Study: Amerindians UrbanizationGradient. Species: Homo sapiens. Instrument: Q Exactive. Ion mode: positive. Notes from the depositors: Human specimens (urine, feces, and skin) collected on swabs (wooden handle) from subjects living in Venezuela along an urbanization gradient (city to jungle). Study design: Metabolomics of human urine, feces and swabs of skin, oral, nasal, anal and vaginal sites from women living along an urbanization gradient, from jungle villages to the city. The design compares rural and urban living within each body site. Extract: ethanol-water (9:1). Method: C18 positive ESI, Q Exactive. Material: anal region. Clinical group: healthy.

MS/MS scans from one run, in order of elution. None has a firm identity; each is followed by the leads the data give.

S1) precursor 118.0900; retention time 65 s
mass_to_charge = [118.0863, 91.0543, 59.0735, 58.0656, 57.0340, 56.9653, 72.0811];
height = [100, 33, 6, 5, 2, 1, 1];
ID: Formula: undetermined. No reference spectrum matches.

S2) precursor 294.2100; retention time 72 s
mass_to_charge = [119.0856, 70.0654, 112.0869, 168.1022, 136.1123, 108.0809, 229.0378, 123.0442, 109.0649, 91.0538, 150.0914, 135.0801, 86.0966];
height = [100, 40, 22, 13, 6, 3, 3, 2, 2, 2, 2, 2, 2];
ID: Low-mass fragments fit 70.0654 C4H8N+. Possible markers: 70.0654 (proline immonium). Formula: undetermined. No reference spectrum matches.

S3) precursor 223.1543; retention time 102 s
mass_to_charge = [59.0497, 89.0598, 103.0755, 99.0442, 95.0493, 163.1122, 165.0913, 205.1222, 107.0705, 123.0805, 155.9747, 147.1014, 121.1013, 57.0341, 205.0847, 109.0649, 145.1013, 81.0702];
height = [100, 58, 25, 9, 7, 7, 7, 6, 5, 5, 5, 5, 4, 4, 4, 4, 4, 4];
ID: [M+H]+ of C10H22O5; a weak lead is Tetraglyme, COCCOCCOCCOCCOC or something close to it. Class: Organooxygen compounds.
Ranked candidates for C10H22O5 [M+H]+: 0.37 Tetraglyme, COCCOCCOCCOCCOC; 0.04 CC(O)COC(C)COCCOCCO (in silico); 0.59 something else

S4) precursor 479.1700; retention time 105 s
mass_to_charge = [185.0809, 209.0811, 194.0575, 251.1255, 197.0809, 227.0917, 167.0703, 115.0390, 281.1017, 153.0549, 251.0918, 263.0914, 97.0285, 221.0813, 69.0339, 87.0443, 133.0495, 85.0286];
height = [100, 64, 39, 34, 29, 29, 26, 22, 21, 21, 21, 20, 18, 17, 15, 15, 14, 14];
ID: Ranked ion formulas (unconfirmed): C27H27O8+ (94% of fragment height). Under C27H27O8+: fragments: 209.0811 C11H13O4+, 197.0809 C10H13O4+, 185.0809 C9H13O4+. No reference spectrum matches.

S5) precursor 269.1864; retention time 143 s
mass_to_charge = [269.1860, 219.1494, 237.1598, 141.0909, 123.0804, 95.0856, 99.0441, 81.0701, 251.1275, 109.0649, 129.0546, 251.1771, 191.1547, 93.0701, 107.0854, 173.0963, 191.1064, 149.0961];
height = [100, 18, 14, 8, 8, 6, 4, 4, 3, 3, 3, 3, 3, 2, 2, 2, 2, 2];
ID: Precursor loses H2O to 251.1771, CH4O to 237.1598. Ion formula probably C14H25N2O3+. This ion alone may not settle the call.

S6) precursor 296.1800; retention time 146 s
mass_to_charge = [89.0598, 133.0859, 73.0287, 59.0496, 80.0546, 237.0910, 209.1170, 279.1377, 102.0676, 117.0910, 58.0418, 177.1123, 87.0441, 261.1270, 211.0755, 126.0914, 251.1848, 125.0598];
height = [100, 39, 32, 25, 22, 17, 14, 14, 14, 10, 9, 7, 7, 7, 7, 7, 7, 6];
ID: Low-mass fragments fit 89.0598 C4H9O2+, 87.0441 C4H7O2+, 73.0287 C3H5O2+, 59.0496 C3H7O+. Possible markers: 89.0598 (polyethylene glycol unit). Formula: undetermined. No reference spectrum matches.

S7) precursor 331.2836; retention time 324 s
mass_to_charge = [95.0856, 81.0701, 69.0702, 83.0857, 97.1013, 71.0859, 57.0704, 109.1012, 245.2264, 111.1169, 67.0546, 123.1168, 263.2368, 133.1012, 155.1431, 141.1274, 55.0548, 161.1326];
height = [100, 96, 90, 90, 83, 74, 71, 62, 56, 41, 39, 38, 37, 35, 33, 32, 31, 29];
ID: [M+H]+ of C19H38O4; a weak lead is methyl 10,18-dihydroxyoctadecanoate, COC(=O)CCCCCCCCC(O)CCCCCCCCO or something close to it. Class: Fatty Acyls.
Ranked candidates for C19H38O4 [M+H]+: 0.18 methyl 9,18-dihydroxyoctadecanoate, COC(=O)CCCCCCCC(O)CCCCCCCCCO; 0.16 methyl 10,18-dihydroxyoctadecanoate, COC(=O)CCCCCCCCC(O)CCCCCCCCO; 0.04 methyl 9,10-dihydroxyoctadecanoate, CCCCCCCCC(O)C(O)CCCCCCCC(=O)OC; 0.62 something else

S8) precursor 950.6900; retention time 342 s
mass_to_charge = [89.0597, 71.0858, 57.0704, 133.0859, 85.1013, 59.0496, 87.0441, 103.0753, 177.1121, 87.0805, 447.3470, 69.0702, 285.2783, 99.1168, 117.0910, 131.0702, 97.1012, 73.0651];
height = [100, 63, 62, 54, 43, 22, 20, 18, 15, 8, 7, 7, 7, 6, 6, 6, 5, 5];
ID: Low-mass fragments fit 89.0597 C4H9O2+, 85.1013 C6H13+, 71.0858 C5H11+, 59.0496 C3H7O+, 57.0704 C4H9+. Possible markers: 89.0597 (polyethylene glycol unit). Formula: undetermined. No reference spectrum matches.

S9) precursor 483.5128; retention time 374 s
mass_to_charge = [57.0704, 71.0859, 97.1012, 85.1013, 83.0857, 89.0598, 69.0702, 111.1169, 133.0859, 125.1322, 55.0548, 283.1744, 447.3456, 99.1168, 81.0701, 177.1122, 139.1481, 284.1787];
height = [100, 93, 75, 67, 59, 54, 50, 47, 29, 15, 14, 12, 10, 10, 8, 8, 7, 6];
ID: Low-mass fragments fit 97.1012 C7H13+, 85.1013 C6H13+, 83.0857 C6H11+, 71.0859 C5H11+, 57.0704 C4H9+. Formula: undetermined. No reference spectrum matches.

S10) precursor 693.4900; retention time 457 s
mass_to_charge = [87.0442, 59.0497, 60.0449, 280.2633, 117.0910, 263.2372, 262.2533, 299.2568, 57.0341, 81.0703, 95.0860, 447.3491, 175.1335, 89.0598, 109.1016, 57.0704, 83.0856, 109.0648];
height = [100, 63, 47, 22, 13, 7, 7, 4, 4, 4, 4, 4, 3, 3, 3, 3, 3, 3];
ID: Low-mass fragments fit 87.0442 C4H7O2+, 60.0449 C2H6NO+, 59.0497 C3H7O+. Ranked ion formulas (unconfirmed): C35H69N2O11+ (97% of fragment height). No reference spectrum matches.

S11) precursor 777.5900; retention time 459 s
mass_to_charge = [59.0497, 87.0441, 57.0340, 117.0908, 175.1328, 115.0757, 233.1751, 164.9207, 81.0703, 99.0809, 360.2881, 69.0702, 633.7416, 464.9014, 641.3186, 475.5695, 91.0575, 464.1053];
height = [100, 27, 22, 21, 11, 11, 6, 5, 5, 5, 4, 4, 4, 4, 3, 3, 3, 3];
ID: Low-mass fragments fit 115.0757 C6H11O2+, 87.0441 C4H7O2+, 59.0497 C3H7O+, 57.0340 C3H5O+. Formula: undetermined. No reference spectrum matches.

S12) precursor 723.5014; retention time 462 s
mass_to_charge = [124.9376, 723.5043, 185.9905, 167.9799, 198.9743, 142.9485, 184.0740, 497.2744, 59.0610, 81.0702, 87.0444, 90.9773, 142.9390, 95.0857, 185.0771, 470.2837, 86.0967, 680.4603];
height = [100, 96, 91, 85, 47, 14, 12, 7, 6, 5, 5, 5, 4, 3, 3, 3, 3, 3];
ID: Low-mass fragments fit 87.0444 C4H7O2+, 81.0702 C6H9+, 59.0610 C2H7N2+. Formula: undetermined. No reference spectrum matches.

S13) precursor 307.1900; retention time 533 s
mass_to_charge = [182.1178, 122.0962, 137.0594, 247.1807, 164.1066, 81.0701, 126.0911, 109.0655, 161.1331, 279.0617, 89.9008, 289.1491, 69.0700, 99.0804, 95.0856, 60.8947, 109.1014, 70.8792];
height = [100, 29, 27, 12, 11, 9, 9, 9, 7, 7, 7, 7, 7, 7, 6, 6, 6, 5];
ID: Ion formula probably C18H27O4+. This spectrum alone may not be enough to confirm it. Much of the strong signal is not assigned to this ion.

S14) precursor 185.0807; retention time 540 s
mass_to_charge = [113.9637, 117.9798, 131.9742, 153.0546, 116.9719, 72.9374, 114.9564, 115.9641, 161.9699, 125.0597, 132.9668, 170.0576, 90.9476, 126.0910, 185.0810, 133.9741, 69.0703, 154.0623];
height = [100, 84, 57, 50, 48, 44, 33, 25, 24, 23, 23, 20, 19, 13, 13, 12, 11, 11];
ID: Precursor loses CH4O to 153.0546, C2H4O2 to 125.0597. Fragment formulas: 153.0546 C8H9O3+, 125.0597 C7H9O2+, 69.0703 C5H9+. Ion C9H13O4+, likely [M+H]+ of C9H12O4; structure open. Much of the strong signal is not assigned to this ion.
